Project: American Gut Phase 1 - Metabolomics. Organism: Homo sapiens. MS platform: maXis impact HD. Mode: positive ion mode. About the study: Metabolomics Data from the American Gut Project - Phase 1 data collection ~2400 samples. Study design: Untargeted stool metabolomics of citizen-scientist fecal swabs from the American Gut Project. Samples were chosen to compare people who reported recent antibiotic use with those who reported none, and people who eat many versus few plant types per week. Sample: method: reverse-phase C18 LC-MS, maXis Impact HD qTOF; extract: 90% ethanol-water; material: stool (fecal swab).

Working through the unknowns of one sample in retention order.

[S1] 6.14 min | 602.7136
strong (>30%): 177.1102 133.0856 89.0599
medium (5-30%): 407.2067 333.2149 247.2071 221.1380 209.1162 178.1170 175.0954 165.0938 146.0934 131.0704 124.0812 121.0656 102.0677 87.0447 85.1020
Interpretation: Low-mass fragments fit 131.0704 C6H11O3+, 121.0656 C8H9O+, 89.0599 C4H9O2+, 87.0447 C4H7O2+, 85.1020 C6H13+.

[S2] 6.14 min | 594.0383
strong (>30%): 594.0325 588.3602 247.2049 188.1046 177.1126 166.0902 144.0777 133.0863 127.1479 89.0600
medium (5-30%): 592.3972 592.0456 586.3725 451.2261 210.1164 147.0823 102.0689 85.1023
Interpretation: Low-mass fragments fit 133.0863 C6H13O3+, 127.1479 C9H19+, 89.0600 C4H9O2+.

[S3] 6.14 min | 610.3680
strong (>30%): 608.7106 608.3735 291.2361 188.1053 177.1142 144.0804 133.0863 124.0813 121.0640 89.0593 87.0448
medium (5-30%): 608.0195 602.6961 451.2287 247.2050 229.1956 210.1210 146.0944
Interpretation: Low-mass fragments fit 144.0804 C10H10N+, 133.0863 C6H13O3+, 89.0593 C4H9O2+, 87.0448 C4H7O2+.
